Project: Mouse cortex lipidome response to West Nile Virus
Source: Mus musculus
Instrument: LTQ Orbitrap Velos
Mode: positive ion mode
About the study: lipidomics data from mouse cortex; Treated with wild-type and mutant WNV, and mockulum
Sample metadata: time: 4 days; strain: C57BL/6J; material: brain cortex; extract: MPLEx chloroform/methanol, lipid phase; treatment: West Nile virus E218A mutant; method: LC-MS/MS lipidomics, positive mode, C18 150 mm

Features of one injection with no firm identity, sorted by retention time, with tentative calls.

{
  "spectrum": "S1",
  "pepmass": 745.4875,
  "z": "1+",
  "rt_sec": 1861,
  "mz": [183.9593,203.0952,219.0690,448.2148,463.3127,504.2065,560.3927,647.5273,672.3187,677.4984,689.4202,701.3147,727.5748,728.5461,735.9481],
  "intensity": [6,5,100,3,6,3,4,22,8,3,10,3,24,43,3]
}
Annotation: Tentative composition C44H65N4O6+. Another ion of the same compound would help confirm this.

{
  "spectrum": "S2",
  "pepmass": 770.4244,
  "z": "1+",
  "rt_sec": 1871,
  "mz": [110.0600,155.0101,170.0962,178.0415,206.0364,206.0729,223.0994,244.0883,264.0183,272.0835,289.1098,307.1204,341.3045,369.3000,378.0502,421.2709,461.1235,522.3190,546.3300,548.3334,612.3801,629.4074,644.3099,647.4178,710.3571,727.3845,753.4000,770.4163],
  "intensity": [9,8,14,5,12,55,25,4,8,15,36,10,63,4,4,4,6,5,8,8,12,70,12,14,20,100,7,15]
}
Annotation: Losses from the precursor: C2H8NO4P to 629.4074. Fragments with one fitting formula: 170.0962 C12H12N+, 110.0600 C6H8NO+.

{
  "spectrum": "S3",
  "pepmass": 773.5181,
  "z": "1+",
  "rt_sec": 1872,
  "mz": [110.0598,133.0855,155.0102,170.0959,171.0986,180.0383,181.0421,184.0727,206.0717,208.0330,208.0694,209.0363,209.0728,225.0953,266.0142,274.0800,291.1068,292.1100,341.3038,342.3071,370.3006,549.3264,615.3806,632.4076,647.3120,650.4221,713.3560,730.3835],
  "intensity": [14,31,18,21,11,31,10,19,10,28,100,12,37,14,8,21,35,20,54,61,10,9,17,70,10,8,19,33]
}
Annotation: Fragments with one fitting formula: 170.0959 C12H12N+, 110.0598 C6H8NO+.

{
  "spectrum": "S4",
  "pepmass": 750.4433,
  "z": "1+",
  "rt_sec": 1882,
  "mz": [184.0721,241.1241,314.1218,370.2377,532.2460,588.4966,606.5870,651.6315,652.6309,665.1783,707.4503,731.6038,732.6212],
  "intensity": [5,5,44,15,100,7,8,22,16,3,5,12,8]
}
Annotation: Likely formula C44H61N3O6 ([M+Na]+, ion C44H61N3NaO6+). A better scan would help confirm this. Estimated probability 0.80.
Peaks:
- 532.2460 C33H35NNaO4+
- 370.2377 C23H32NO3+
- 314.1218 C15H19N2NaO4+•
Ranked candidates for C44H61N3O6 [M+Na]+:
- CC(C)(C)c1cc(Cn2c(=O)n(Cc3cc(C(C)(C)C)c(O)c(C(C)(C)C)c3)c(=O)n(Cc3cc(C(C)(C)C)c(O)c(C(C)(C)C)c3)c2=O)ccc1O 17%
- other 83%

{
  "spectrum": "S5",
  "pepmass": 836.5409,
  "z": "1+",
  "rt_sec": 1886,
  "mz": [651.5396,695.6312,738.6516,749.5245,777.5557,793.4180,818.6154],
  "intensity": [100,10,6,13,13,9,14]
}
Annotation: Ion formula C46H79NO10P+; adduct and structure open. A better scan would help confirm this.

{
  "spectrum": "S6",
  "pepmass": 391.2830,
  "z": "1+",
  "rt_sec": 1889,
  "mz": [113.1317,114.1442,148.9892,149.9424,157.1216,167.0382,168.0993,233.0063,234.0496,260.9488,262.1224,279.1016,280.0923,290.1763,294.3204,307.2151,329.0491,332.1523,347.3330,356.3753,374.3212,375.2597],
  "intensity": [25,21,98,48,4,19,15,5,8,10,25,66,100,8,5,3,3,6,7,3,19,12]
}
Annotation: Tentative composition C24H39O4+. Much of the strong signal is not assigned to this ion.

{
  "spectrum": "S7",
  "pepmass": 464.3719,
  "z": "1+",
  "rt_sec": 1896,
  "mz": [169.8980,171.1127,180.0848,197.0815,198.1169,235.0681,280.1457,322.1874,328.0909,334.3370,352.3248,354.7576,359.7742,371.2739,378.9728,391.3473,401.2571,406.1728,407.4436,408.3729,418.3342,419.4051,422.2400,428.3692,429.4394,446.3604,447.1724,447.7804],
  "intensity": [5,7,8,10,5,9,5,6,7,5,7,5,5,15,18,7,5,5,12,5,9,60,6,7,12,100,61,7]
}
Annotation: Tentative composition C28H50NO4+.

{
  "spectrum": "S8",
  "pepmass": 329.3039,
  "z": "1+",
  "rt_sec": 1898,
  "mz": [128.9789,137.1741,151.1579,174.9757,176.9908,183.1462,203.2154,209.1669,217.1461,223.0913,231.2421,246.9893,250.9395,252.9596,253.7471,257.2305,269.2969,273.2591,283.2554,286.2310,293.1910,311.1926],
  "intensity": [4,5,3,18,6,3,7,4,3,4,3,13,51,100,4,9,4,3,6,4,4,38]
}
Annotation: Tentative composition C20H41O3+.

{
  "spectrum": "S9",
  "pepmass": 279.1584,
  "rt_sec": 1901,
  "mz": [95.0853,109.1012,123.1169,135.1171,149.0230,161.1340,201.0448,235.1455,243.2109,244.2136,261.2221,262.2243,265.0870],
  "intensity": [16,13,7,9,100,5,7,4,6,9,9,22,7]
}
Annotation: Likely formula C16H22O4 ([M+H]+, ion C16H23O4+). Likely class: Benzene and substituted derivatives. Estimated probability 0.94.
Peaks:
- 149.0230 C8H5O3+ (loss of C8H18O)
- 135.1171 C10H15+ (loss of C6H8O4)
- 123.1169 C9H15+ (loss of C7H8O4)
- 109.1012 C8H13+ (loss of C8H10O4)
- 95.0853 C7H11+ (loss of C9H12O4)
Ranked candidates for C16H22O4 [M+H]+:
- Dibutyl phthalate, CCCCOC(=O)c1ccccc1C(=O)OCCCC 30%
- Diisobutyl phthalate, CC(C)COC(=O)c1ccccc1C(=O)OCC(C)C 7%
- MEHP, CCCCC(CC)COC(=O)c1ccccc1C(=O)O 5%
- other 58%

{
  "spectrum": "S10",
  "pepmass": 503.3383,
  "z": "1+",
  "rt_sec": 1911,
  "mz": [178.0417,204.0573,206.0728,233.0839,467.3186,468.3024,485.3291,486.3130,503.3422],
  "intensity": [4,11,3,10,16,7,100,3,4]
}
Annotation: Tentative formulas, best first: C30H48ClN2O2+, score 0.45. Losses from the precursor: H2O to 485.3291, 2 H2O to 467.3186.

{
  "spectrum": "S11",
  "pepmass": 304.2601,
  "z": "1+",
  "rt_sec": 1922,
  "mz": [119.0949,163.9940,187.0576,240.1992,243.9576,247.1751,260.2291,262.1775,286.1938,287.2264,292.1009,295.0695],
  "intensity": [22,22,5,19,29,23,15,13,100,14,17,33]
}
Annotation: Ion formula C18H35NNaO+; adduct and structure open. Another ion of the same compound would help confirm this.

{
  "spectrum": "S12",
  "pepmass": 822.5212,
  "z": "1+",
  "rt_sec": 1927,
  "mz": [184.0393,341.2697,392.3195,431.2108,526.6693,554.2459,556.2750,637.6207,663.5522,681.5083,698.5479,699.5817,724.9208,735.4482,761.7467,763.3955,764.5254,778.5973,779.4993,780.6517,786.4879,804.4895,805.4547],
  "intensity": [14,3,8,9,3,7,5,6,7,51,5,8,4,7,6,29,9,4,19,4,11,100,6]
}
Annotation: Tentatively the lipid PS 39:6 (C45H76NO10P, [M+H]+). A better scan would help confirm this. Estimated probability 0.51.
Peaks:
- 804.4895 C45H73O10P+•
- 681.5083 C43H69O6+ (loss of C2H8NO4P)
- 663.5522 C41H75O6+ (loss of C4H2NO4P)
- 184.0393 C11H6NO2+

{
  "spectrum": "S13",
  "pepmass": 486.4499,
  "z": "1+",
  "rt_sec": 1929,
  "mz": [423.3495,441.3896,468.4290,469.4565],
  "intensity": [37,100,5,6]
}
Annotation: Tentative composition C29H60NO4+. A better scan would help confirm this.

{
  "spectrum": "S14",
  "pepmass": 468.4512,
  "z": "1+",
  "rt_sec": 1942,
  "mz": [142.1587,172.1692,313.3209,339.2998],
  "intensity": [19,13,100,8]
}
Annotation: Tentative composition C28H58N3O2+. Likely class: Carboxylic acids and derivatives. Estimated probability 0.62.
Peaks:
- 339.2998 C20H39N2O2+ (loss of C8H19N)
- 313.3209 C19H41N2O+ (loss of C9H17NO)
- 172.1692 C10H22NO+
- 142.1587 C9H20N+

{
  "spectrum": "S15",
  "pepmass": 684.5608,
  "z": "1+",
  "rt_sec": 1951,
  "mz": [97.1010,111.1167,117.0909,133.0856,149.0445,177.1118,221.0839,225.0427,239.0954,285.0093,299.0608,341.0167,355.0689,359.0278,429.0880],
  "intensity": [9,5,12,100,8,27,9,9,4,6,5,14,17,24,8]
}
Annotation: Likely siloxane background ion. Estimated probability 0.95.
